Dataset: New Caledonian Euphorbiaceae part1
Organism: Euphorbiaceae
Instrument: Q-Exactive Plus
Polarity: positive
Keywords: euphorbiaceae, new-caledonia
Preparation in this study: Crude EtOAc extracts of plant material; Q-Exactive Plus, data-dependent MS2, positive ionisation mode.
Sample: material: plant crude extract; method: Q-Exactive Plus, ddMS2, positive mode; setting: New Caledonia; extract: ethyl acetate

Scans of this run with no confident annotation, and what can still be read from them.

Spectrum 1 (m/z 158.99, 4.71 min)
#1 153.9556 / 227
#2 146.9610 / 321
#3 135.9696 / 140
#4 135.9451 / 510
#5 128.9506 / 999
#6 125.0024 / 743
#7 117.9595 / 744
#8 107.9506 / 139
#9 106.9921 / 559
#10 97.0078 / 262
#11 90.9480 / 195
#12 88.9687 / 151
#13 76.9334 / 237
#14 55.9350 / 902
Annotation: Likely inorganic or metal-containing ion. Estimated probability 0.80.

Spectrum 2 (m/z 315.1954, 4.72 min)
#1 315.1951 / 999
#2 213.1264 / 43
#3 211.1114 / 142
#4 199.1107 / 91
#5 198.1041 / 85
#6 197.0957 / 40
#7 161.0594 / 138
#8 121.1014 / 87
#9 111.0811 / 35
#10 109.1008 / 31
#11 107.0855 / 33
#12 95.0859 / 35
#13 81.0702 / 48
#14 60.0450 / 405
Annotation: Small ions: 121.1014 C9H13+, 111.0811 C7H11O+, 109.1008 C8H13+, 107.0855 C8H11+, 95.0859 C7H11+, 81.0702 C6H9+, 60.0450 C2H6NO+. No confident formula. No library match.

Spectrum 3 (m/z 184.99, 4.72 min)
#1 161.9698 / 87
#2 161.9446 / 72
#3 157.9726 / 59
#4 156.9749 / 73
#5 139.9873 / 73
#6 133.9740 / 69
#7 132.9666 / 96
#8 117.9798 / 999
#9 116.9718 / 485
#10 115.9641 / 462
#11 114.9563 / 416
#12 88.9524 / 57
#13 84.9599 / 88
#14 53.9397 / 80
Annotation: Likely inorganic or metal-containing ion. Estimated probability 0.80.

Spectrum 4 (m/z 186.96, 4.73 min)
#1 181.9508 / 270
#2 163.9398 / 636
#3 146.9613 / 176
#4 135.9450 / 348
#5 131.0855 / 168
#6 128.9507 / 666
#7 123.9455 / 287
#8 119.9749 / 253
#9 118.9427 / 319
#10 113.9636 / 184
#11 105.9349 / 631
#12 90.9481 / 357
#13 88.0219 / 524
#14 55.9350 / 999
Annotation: Likely inorganic or metal-containing ion. Estimated probability 0.80.

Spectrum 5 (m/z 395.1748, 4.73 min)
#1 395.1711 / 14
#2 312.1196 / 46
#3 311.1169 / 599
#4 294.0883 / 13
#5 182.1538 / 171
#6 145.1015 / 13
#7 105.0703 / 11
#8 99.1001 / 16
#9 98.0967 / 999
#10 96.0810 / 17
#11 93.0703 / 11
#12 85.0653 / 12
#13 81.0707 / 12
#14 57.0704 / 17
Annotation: Small ions: 98.0967 C6H12N+. No confident formula. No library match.

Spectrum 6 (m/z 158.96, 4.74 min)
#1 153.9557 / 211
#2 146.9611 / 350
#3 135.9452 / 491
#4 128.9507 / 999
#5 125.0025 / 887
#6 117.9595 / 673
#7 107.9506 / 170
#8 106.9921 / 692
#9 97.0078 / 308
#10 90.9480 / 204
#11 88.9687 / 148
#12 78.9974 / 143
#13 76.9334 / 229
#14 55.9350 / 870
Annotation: Likely inorganic or metal-containing ion. Estimated probability 0.80.

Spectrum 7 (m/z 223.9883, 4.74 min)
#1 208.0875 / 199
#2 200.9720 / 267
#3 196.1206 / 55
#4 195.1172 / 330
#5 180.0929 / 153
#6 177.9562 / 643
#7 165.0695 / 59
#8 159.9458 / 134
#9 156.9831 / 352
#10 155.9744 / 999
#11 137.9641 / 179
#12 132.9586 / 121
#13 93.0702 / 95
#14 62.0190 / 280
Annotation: Likely inorganic or metal-containing ion. Estimated probability 0.80.

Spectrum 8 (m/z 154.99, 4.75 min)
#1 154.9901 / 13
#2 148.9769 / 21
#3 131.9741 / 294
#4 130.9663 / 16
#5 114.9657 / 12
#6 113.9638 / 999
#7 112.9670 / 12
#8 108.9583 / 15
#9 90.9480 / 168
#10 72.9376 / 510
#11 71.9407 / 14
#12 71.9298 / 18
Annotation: Likely inorganic or metal-containing ion. Estimated probability 0.80.

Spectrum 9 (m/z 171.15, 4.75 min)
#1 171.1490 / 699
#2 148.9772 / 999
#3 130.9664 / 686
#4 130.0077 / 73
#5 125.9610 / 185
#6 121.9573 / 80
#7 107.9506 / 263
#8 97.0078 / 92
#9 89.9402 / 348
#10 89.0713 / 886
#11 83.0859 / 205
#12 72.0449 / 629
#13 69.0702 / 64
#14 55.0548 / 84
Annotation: Small ions: 89.0713 C3H9N2O+, 83.0859 C6H11+, 72.0449 C3H6NO+, 69.0702 C5H9+, 55.0548 C4H7+. No confident formula. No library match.

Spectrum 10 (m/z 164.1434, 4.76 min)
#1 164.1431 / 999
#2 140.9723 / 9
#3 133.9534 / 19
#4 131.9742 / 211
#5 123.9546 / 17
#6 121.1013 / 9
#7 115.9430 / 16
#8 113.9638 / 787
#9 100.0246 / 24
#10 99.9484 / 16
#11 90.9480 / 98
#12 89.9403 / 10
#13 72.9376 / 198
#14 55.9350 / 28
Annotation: Likely inorganic or metal-containing ion. Estimated probability 0.80.

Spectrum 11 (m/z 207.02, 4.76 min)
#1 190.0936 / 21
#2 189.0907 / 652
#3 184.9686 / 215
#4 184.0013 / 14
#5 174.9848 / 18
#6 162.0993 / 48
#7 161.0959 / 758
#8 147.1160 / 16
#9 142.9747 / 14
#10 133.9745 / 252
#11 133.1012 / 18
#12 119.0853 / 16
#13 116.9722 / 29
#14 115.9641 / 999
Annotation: Likely inorganic or metal-containing ion. This scan alone may not settle the call. Estimated probability 0.78.

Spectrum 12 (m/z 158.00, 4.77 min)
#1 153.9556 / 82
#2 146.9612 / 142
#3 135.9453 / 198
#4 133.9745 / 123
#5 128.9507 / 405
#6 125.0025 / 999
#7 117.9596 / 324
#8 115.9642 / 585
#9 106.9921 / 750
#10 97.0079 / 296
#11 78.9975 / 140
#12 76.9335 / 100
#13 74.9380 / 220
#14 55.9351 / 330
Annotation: Likely inorganic or metal-containing ion. Estimated probability 0.80.

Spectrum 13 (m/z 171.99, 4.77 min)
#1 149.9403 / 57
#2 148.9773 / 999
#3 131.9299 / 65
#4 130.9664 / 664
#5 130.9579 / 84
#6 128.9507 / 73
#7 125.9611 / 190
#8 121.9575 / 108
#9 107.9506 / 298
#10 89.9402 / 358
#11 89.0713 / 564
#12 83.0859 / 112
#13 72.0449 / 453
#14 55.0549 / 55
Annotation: Likely inorganic or metal-containing ion. Estimated probability 0.80.

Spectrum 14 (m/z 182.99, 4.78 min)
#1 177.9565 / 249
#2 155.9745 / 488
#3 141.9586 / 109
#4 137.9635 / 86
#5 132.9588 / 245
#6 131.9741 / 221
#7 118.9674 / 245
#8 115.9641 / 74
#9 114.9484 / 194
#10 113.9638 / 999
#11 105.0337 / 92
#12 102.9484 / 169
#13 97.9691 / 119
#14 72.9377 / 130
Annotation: Likely inorganic or metal-containing ion. Estimated probability 0.80.

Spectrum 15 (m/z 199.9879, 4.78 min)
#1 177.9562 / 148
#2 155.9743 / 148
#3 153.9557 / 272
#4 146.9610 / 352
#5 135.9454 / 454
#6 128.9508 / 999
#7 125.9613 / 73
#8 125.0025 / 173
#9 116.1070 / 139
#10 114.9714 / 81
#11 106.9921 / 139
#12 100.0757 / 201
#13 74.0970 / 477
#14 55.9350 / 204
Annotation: Probably not a sample metabolite as such: iron adduct ion, FeC5H8N2O3+. Estimated probability 0.96.

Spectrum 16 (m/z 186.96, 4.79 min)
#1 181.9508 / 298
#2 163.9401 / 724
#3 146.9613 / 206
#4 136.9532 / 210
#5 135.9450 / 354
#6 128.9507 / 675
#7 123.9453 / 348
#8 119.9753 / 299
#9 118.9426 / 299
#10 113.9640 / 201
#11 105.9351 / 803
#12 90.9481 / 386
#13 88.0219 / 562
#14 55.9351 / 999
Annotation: Likely inorganic or metal-containing ion. Estimated probability 0.80.

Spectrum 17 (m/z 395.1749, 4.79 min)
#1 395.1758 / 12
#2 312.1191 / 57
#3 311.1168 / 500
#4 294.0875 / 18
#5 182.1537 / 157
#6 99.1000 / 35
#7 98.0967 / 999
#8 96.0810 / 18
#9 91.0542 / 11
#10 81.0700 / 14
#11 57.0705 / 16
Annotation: Small ions: 98.0967 C6H12N+. No confident formula. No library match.

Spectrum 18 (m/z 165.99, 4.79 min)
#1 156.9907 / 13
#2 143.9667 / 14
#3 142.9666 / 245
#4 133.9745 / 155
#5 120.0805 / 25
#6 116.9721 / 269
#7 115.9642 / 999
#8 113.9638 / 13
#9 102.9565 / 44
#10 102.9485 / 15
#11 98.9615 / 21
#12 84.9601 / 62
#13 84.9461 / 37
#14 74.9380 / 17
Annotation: Likely inorganic or metal-containing ion. Estimated probability 0.80.

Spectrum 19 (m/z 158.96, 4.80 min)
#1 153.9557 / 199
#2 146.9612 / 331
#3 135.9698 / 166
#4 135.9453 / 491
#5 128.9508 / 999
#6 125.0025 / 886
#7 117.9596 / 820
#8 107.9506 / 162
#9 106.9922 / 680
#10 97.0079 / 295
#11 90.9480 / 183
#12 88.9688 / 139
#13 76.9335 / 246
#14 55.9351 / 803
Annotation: Probably not a sample metabolite as such: calcium adduct ion, CaC4H2NO2Na+. Estimated probability 0.69.

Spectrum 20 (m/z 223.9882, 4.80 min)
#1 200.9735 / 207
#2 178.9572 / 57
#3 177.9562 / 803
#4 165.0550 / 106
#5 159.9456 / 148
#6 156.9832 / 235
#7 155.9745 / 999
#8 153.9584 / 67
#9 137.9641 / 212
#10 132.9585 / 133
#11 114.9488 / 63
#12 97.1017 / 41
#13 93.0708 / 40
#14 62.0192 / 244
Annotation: Likely inorganic or metal-containing ion. Estimated probability 0.80.

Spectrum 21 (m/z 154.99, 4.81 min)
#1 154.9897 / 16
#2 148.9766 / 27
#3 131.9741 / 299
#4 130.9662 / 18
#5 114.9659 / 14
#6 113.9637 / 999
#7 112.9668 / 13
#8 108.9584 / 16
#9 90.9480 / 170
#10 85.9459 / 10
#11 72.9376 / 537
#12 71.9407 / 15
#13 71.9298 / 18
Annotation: Likely inorganic or metal-containing ion. Estimated probability 0.80.

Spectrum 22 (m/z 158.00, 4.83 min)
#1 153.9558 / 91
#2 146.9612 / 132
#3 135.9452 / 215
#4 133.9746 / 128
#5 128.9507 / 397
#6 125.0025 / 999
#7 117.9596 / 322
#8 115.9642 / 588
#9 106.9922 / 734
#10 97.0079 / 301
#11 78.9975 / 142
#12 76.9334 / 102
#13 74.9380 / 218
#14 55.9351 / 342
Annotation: Likely inorganic or metal-containing ion. Estimated probability 0.80.

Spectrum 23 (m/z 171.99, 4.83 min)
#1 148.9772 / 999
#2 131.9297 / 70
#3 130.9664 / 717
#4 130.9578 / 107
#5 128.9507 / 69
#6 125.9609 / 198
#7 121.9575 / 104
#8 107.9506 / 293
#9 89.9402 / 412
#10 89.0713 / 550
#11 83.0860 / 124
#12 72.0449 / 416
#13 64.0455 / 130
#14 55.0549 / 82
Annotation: Likely inorganic or metal-containing ion. Estimated probability 0.80.

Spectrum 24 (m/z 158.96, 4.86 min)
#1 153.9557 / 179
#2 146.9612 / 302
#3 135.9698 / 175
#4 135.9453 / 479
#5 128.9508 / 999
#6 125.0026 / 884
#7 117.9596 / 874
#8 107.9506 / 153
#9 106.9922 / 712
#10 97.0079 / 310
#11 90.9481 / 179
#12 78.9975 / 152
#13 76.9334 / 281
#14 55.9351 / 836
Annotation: Probably not a sample metabolite as such: calcium adduct ion, CaC4H2NO2Na+. Estimated probability 0.69.

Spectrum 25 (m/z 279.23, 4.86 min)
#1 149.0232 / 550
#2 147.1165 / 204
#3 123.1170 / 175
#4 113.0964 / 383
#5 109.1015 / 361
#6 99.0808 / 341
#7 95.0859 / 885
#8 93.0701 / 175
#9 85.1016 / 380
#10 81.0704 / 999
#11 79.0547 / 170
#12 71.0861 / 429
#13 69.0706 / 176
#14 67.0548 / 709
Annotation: Small ions: 147.1165 C11H15+, 113.0964 C7H13O+, 99.0808 C6H11O+, 85.1016 C6H13+, 79.0547 C6H7+, 71.0861 C5H11+, 67.0548 C5H7+. No confident formula. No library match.

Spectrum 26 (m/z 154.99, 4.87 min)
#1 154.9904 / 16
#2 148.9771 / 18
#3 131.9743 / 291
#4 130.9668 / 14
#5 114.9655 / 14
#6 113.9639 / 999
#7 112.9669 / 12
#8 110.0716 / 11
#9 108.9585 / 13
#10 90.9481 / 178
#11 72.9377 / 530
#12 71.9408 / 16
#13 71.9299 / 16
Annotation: Likely inorganic or metal-containing ion. Estimated probability 0.80.

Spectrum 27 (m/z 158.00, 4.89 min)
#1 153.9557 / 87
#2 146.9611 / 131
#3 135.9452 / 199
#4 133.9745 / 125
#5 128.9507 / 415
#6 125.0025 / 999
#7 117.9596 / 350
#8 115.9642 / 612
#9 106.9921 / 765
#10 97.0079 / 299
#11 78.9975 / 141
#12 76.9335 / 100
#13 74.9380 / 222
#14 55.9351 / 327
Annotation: Likely inorganic or metal-containing ion. Estimated probability 0.80.

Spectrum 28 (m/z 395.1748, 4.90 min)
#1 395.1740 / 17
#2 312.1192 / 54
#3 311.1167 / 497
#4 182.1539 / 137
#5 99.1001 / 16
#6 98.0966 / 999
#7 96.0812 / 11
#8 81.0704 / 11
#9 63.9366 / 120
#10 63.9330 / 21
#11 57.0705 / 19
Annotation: Small ions: 98.0966 C6H12N+. No confident formula. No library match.

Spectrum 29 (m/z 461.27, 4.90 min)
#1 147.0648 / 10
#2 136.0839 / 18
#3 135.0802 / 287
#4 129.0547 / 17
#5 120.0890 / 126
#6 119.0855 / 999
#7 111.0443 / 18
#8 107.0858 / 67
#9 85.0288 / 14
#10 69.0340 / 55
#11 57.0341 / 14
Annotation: Small ions: 135.0802 C9H11O+, 119.0855 C9H11+, 107.0858 C8H11+, 69.0340 C4H5O+. No confident formula. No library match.
